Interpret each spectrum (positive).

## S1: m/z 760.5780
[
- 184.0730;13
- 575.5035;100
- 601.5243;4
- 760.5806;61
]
Tentatively the lipid PC 34:2 (C42H80NO8P, [M+H]+). The selected precursor is its M+2 isotope peak. Retention time: 5.3 min.

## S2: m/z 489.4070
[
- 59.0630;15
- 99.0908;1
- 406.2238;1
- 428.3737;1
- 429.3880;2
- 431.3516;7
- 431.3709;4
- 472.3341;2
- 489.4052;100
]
Precursor loses C2H4O2 to 429.3880. Fragments with one fitting formula: 99.0908 C5H11N2+. Formula: undetermined. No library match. Retention time: 5.4 min.

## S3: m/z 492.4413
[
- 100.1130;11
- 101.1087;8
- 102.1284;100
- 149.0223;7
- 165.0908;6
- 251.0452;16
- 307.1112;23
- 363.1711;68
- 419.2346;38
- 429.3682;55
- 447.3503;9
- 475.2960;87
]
Fragments with one fitting formula: 102.1284 C6H16N+, 100.1130 C6H14N+. Formula: undetermined. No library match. Retention time: 5.5 min.

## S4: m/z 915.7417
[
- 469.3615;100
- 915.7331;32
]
Ion formula probably C58H100NaO6+. A better scan would help confirm this. Retention time: 5.5 min.

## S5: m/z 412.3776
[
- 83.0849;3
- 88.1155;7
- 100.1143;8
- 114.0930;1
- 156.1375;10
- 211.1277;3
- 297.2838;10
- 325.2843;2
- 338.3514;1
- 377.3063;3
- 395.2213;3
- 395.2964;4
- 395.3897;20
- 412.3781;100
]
Ion formula C25H50NO3+; adduct and structure open. A better scan would help confirm this. Retention time: 5.5 min.

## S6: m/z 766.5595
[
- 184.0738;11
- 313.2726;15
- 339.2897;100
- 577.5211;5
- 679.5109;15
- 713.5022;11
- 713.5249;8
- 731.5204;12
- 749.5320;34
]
Likely formula C40H77O10P ([M+NH4]+, ion C40H81NO10P+). Retention time: 5.5 min.
Annotated peaks: m/z 184.0738 C5H15NO4P+ | m/z 313.2726 C19H37O3+ | m/z 339.2897 C21H39O3+ | m/z 577.5211 C37H69O4+ | m/z 731.5204 C40H76O9P+ | m/z 749.5320 C40H78O10P+

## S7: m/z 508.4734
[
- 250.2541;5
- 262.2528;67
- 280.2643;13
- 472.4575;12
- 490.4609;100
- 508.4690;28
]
Tentatively the lipid Cer 32:2;O2 (C32H61NO3, [M+H]+). Retention time: 5.6 min.
Annotated peaks: m/z 250.2541 C17H32N+ | m/z 262.2528 C18H32N+ | m/z 280.2643 C18H34NO+ | m/z 490.4609 C32H60NO2+ | m/z 508.4690 C32H62NO3+ (precursor)

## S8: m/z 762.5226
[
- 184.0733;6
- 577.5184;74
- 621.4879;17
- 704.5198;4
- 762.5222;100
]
Formula: undetermined. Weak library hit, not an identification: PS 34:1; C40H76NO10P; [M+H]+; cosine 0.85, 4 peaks. Retention time: 5.8 min.

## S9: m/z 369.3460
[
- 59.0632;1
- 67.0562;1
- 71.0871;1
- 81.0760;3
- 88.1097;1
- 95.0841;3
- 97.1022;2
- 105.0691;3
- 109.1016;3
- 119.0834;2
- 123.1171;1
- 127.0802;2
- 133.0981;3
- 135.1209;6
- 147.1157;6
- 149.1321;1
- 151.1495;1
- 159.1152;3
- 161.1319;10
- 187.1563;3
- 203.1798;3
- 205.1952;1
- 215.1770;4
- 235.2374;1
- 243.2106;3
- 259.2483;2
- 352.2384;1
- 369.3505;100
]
Fragments with one fitting formula: 161.1319 C12H17+, 149.1321 C11H17+, 123.1171 C9H15+, 109.1016 C8H13+, 105.0691 C8H9+. Formula: undetermined. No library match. Retention time: 5.9 min.

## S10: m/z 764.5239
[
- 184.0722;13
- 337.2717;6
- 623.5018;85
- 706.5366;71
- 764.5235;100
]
Ion formula C43H75NO8P+; adduct and structure open. Retention time: 6.1 min.

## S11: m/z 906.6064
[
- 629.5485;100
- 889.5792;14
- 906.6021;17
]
Tentatively the lipid PI 38:3 (C47H85O13P, [M+NH4]+). Retention time: 6.1 min.
Annotated peaks: m/z 629.5485 C41H73O4+ | m/z 889.5792 C47H86O13P+ | m/z 906.6021 C47H89NO13P+ (precursor)

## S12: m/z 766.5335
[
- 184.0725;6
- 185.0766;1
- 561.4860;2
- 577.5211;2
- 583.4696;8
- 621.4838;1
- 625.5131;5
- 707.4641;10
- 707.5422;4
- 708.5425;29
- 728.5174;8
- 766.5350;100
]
Ion formula probably C41H78NNaO8P+. A better scan would help confirm this. Retention time: 6.1 min.
Annotated peaks: m/z 577.5211 C37H69O4+ | m/z 625.5131 C39H70NaO4+ | m/z 707.4641 C38H69NaO8P+ | m/z 728.5174 C38H76NNaO8P+ | m/z 766.5350 C41H78NNaO8P+ (precursor)

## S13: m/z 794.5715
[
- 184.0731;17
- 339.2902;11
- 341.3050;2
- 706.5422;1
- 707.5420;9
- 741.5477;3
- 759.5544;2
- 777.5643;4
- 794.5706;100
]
Ion formula probably C45H81NO8P+. Retention time: 6.2 min.
Annotated peaks: m/z 184.0731 C5H15NO4P+ | m/z 339.2902 C21H39O3+ | m/z 341.3050 C21H41O3+ | m/z 741.5477 C45H76NO5P+• | m/z 777.5643 C45H80NO7P+• | m/z 794.5706 C45H81NO8P+ (precursor)

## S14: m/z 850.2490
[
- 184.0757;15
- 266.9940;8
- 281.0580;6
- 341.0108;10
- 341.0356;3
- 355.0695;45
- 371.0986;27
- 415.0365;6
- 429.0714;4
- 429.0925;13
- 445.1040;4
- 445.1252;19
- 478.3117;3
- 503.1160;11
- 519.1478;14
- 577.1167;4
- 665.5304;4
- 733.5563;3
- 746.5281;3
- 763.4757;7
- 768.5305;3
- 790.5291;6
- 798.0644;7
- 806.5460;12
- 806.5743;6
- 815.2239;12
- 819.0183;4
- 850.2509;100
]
Likely siloxane background ion. A better scan would help confirm this. Retention time: 6.2 min.

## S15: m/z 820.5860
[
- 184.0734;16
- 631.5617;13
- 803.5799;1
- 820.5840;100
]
Likely formula C47H82NO8P ([M+H]+, ion C47H83NO8P+). Retention time: 6.5 min.
Annotated peaks: m/z 184.0734 C5H15NO4P+ | m/z 820.5840 C47H83NO8P+ (precursor)

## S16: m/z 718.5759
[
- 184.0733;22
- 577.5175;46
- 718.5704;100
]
Probably PC O-32:1, C40H80NO7P, as [M+H]+. Retention time: 6.8 min.
Annotated peaks: m/z 184.0733 C5H15NO4P+ | m/z 577.5175 C37H69O4+ | m/z 718.5704 C40H81NO7P+ (precursor)

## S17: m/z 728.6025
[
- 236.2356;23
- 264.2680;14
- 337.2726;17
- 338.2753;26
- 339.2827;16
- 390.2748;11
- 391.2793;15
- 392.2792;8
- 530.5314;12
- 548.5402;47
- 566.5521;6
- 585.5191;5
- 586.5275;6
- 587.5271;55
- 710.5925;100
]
Likely formula C42H81NO8 ([M+H]+, ion C42H82NO8+). Retention time: 6.8 min.
Annotated peaks: m/z 264.2680 C18H34N+ | m/z 337.2726 C21H37O3+ | m/z 390.2748 C24H38O4+• | m/z 392.2792 C23H38NO4+ | m/z 530.5314 C36H68NO+ | m/z 548.5402 C36H70NO2+ | m/z 566.5521 C36H72NO3+ | m/z 587.5271 C35H71O6+ | m/z 710.5925 C42H80NO7+

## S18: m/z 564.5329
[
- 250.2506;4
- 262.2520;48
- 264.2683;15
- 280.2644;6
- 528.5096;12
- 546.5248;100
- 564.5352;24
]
Tentatively the lipid Cer 36:2;O2 (C36H69NO3, [M+H]+). Retention time: 7.0 min.
Annotated peaks: m/z 262.2520 C18H32N+ | m/z 264.2683 C18H34N+ | m/z 280.2644 C18H34NO+ | m/z 546.5248 C36H68NO2+ | m/z 564.5352 C36H70NO3+ (precursor)

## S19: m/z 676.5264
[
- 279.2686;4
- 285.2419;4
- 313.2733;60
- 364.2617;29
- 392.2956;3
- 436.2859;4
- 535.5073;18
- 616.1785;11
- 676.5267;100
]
Tentatively the lipid PE O-32:1 (C37H74NO7P, [M+H]+). Retention time: 7.1 min.
Annotated peaks: m/z 279.2686 C19H35O+ | m/z 285.2419 C17H33O3+ | m/z 313.2733 C19H37O3+ | m/z 535.5073 C35H67O3+ | m/z 676.5267 C37H75NO7P+ (precursor)

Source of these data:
Species: Homo sapiens
Study design: Postmortem serum from infants who died of Sudden Infant Death Syndrome was compared with control infants by lipidomics. Pooled plasma, experiment pool and lipid standard runs serve as quality and reference samples.
Sample: method: positive mode; clinical group: Sudden Infant Death Syndrome; material: postmortem serum
Title: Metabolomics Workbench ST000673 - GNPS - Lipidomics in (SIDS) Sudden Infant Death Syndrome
